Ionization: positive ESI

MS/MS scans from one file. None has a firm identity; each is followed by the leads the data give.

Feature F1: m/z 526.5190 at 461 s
[85.1010,0.031]
[89.0595,0.083]
[133.0856,0.116]
[177.1118,0.046]
[270.2788,1.000] "C17H36NO+"
[271.2750,0.168]
[283.2629,0.776] "C18H35O2+"
[284.2663,0.131]
[298.3102,0.033]
[327.2009,0.045]
[509.4048,0.043]
Interpretation: Tentative composition C33H68NO3+. Confidence 0.77.

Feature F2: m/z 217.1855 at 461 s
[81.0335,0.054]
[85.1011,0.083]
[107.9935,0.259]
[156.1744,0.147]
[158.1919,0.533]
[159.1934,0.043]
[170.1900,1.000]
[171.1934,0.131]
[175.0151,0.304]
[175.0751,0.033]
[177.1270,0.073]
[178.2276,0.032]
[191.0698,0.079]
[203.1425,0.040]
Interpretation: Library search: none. Formula: undetermined. By mass alone: 170.1900 C11H24N+, 156.1744 C10H22N+.

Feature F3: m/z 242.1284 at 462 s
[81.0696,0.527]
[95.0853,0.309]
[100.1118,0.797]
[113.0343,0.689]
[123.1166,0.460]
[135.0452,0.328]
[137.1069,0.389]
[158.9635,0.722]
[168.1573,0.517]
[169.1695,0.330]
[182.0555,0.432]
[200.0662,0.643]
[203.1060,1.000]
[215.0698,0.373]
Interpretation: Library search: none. Formula: undetermined. By mass alone: 123.1166 C9H15+, 100.1118 C6H14N+, 95.0853 C7H11+, 81.0696 C6H9+.

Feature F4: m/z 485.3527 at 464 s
[219.1742,1.000] "C15H23O+"
[220.1776,0.161]
[267.1854,0.266] "C18H23N2+"
[268.1891,0.052]
Interpretation: Tentative composition C33H45N2O+. Confidence 0.89.

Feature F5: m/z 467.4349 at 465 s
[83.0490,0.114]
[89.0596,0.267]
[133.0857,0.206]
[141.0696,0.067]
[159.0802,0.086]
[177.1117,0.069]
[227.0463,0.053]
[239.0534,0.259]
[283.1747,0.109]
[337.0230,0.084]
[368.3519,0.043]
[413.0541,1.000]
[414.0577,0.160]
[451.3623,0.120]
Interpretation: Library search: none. Formula: undetermined. By mass alone: 141.0696 C11H9+, 133.0857 C6H13O3+, 89.0596 C4H9O2+, 83.0490 C5H7O+. Possible markers: 133.0857 (polyethylene glycol unit), 89.0596 (polyethylene glycol unit).

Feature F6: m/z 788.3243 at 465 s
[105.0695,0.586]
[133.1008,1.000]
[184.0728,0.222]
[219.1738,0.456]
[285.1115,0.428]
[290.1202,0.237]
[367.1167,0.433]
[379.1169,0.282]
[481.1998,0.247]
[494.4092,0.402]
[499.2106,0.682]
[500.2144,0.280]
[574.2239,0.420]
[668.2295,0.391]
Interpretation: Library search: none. Formula: undetermined. By mass alone: 133.1008 C10H13+, 105.0695 C8H9+.

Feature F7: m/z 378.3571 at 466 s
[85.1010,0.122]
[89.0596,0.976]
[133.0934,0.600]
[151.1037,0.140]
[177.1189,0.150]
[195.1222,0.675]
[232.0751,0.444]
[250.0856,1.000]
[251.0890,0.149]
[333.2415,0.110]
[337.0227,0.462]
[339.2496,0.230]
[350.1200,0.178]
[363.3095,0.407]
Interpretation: Tentative composition C21H48NO4+. This spectrum alone may not be enough to confirm it. Some main peaks are unassigned, so the spectrum may be mixed.

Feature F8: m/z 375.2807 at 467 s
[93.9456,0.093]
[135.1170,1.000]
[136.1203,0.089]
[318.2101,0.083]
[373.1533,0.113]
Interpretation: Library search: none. Ranked ion formulas (unconfirmed): C25H40Cl+ (score 0.32, explains 58%). By mass alone: 135.1170 C10H15+.

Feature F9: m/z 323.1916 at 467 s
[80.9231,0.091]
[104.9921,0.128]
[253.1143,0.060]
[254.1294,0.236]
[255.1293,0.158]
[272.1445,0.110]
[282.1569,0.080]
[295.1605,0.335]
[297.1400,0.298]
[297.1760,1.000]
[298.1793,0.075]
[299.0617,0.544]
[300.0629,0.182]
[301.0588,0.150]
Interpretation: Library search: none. Formula: undetermined. Losses from the precursor: C2H4 to 295.1605, C5H8 to 255.1293.

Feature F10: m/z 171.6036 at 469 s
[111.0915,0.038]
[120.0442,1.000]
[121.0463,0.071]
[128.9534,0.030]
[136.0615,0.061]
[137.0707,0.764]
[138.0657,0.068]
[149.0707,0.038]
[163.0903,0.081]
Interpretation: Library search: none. Formula: undetermined.

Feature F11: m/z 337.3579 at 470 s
[86.0956,0.059] "C5H12N+"
[114.1279,0.482] "C7H16N+"
[115.1312,0.037]
[236.2374,0.076] "C16H30N+"
[264.2686,1.000] "C18H34N+ loss of C4H11N"
[265.2721,0.189]
Interpretation: [M+H]+ of C22H44N2; best candidate, uncertain: Atiprimod, CCCC1(CCC)CCC2(CCN(CCCN(CC)CC)C2)CC1. Class: Azaspirodecane derivatives. Confidence 0.66.
Candidates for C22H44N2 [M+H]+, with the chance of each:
  Atiprimod, CCCC1(CCC)CCC2(CCN(CCCN(CC)CC)C2)CC1, p=66%
  not listed, p=34%

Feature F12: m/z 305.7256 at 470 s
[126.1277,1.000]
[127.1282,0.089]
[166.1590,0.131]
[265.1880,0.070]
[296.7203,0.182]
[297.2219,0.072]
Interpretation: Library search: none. Formula: undetermined.

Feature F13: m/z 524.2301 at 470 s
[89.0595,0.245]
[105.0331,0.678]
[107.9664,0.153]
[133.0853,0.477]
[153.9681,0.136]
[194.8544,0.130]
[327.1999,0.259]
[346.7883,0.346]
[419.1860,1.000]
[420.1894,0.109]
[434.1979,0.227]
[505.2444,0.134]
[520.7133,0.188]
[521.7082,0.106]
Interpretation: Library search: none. Formula: undetermined. By mass alone: 133.0853 C6H13O3+, 89.0595 C4H9O2+. Possible markers: 133.0853 (polyethylene glycol unit), 89.0595 (polyethylene glycol unit).

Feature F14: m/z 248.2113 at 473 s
[81.0698,0.271] "C6H9+"
[84.0796,0.104]
[95.0854,0.050] "C7H11+"
[98.0963,0.050] "C6H12N+"
[123.1166,1.000] "C9H15+"
[124.1200,0.094]
[140.1431,0.255] "C9H18N+"
[154.1587,0.034]
[232.0752,0.032]
Interpretation: C15H26N3+; most likely C15H25N3 as [M+H]+. No structure assigned. Confidence 0.81.

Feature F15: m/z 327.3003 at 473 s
[99.0915,1.000] "C5H11N2+"
[100.0917,0.059]
[159.1125,0.131] "C7H15N2O2+"
Interpretation: C19H39N2O2+; most likely C19H38N2O2 as [M+H]+. No structure assigned. Class: Diazinanes. Confidence 0.70.

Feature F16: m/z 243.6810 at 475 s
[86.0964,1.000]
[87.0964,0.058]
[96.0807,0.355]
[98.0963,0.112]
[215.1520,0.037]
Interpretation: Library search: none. Formula: undetermined.
